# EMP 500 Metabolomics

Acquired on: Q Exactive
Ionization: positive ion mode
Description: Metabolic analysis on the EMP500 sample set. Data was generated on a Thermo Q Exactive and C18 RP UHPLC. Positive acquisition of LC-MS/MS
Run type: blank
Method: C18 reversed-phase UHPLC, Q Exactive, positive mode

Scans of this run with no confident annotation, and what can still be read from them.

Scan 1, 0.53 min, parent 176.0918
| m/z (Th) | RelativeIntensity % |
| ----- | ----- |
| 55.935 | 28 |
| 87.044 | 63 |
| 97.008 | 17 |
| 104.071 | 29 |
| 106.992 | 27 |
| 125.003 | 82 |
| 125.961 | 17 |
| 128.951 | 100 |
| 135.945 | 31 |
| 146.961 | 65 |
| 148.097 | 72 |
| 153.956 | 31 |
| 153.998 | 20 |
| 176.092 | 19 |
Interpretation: Tentative composition C7H14NO4+. Much of the strong signal is not assigned to this ion.

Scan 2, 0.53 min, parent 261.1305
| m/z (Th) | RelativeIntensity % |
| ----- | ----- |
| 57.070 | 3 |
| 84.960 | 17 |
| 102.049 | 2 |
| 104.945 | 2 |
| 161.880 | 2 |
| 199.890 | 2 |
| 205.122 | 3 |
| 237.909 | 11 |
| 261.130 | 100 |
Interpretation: Composition C10H22NaO6+; not identified further. Another ion of the same compound would help confirm this.

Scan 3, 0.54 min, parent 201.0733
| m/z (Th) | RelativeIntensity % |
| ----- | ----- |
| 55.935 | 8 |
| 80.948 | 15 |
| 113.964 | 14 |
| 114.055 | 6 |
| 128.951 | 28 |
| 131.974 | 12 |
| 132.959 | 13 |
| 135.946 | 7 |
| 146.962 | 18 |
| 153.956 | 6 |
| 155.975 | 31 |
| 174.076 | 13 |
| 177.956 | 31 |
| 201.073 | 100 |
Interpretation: Reads as inorganic or metal-containing ion. Estimated probability 0.80.

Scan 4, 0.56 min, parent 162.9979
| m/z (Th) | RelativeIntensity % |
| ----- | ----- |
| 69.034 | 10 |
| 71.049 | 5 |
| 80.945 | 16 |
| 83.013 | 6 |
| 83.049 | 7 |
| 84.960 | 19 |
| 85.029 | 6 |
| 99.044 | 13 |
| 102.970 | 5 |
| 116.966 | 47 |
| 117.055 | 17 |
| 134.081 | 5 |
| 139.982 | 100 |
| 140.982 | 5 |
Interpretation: Reads as inorganic or metal-containing ion. This scan alone may not settle the call. Estimated probability 0.78.

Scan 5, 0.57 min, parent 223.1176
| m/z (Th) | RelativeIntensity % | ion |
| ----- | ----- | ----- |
| 73.029 | 100 | C3H5O2+ |
| 89.060 | 54 | C4H9O2+ |
| 113.964 | 7 |  |
| 133.086 | 15 | C6H13O3+ (loss of C3H6O3) |
| 141.958 | 6 |  |
| 155.975 | 23 |  |
| 156.982 | 7 |  |
| 159.969 | 6 |  |
| 177.956 | 13 |  |
| 195.122 | 8 | C8H19O5+ (loss of CO) |
| 200.972 | 13 |  |
Interpretation: [M+H]+ of C9H18O6; best candidate, uncertain: 2-[2-[2-(2-hydroxyethoxy)ethoxy]ethoxy]ethyl formate, O=COCCOCCOCCOCCO. Estimated probability 0.50.
Chance of each structure for C9H18O6 [M+H]+: 2-[2-[2-(2-hydroxyethoxy)ethoxy]ethoxy]ethyl formate, O=COCCOCCOCCOCCO (0.50) | not listed (0.50)

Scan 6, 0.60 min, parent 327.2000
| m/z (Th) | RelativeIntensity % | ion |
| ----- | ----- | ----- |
| 73.029 | 13 | C3H5O2+ |
| 87.044 | 8 | C4H7O2+ |
| 89.060 | 100 | C4H9O2+ (*CCOCCO) |
| 133.086 | 54 | C6H13O3+ (*CCOCCOCCO) |
| 177.113 | 11 | C8H17O4+ (*CCOCCOCCOCCO) |
| 283.175 | 11 | C12H27O7+ (loss of C2H4O) |
| 327.201 | 7 | precursor |
Interpretation: Likely heptaethylene glycol, OCCOCCOCCOCCOCCOCCOCCO (C14H30O8, [M+H]+). Estimated probability 0.74.
Chance of each structure for C14H30O8 [M+H]+: heptaethylene glycol, OCCOCCOCCOCCOCCOCCOCCO (0.74) | not listed (0.26)

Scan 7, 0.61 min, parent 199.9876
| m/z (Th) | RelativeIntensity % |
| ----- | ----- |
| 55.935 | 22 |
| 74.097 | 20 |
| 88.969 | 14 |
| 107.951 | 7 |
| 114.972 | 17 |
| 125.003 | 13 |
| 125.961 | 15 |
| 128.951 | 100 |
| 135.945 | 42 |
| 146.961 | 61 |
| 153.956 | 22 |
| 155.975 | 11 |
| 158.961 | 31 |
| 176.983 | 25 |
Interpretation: Reads as inorganic or metal-containing ion. Estimated probability 0.80.

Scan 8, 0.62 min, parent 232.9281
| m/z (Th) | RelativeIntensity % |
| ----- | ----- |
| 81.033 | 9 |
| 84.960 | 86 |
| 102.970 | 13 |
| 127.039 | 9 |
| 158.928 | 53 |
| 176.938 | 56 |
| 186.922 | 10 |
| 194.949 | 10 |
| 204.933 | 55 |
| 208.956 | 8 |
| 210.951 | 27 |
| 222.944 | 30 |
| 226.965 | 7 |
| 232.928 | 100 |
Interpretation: Reads as inorganic or metal-containing ion. Estimated probability 0.80.

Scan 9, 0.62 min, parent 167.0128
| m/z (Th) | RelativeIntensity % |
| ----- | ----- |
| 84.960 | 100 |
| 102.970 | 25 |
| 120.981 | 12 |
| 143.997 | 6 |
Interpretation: Reads as inorganic or metal-containing ion. Estimated probability 0.80.

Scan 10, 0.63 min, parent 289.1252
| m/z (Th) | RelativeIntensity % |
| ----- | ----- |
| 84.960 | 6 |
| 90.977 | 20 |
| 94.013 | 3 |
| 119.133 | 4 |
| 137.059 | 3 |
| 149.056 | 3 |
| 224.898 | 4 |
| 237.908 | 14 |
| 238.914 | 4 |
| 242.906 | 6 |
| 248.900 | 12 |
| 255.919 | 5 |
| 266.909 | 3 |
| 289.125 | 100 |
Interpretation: Tentative composition C11H22NaO7+. Another ion of the same compound would help confirm this.

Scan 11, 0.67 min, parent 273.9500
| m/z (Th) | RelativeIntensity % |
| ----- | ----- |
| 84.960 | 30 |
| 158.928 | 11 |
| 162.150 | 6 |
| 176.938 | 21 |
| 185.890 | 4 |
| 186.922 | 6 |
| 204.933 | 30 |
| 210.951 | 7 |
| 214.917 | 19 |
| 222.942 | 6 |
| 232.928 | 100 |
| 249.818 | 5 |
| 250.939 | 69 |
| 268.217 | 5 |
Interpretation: Reads as inorganic or metal-containing ion. Estimated probability 0.80.

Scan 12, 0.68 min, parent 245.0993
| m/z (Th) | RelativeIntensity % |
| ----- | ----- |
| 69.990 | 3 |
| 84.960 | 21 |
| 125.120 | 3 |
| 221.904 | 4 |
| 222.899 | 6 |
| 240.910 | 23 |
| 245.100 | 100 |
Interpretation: Composition C9H18NaO6+; not identified further. Another ion of the same compound would help confirm this.

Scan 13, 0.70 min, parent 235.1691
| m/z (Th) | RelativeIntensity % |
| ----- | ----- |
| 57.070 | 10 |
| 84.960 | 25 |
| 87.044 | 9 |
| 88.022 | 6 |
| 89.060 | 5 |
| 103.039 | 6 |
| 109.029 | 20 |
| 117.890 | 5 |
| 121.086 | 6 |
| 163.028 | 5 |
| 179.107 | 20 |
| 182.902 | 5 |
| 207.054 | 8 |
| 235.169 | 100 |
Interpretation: Composition C15H23O2+; not identified further. This scan alone may not settle the call.

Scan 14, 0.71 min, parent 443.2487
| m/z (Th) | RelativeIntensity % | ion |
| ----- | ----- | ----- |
| 73.029 | 100 | C3H5O2+ |
| 89.060 | 86 | C4H9O2+ |
| 133.086 | 47 | C6H13O3+ |
| 177.112 | 5 | C8H17O4+ |
| 204.953 | 4 |  |
Interpretation: Likely formula C19H38O11 ([M+H]+, ion C19H39O11+). Estimated probability 0.76.
Chance of each structure for C19H38O11 [M+H]+: O=COCCOCCOCCOCCOCCOCCOCCOCCOCCO (in silico) (0.17) | O=C(O)CCOCCOCCOCCOCCOCCOCCOCCOCCO (0.05) | not listed (0.78)

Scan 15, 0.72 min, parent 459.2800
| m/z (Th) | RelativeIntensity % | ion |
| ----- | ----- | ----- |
| 73.029 | 21 | C3H5O2+ |
| 87.044 | 9 | C4H7O2+ |
| 89.060 | 100 | C4H9O2+ |
| 133.086 | 55 | C6H13O3+ |
| 177.112 | 5 | C8H17O4+ |
| 402.148 | 5 |  |
Interpretation: [M+H]+ of C20H42O11; best candidate, uncertain: decaethylene glycol, OCCOCCOCCOCCOCCOCCOCCOCCOCCOCCO. Estimated probability 0.66.
Chance of each structure for C20H42O11 [M+H]+: decaethylene glycol, OCCOCCOCCOCCOCCOCCOCCOCCOCCOCCO (0.66) | not listed (0.34)
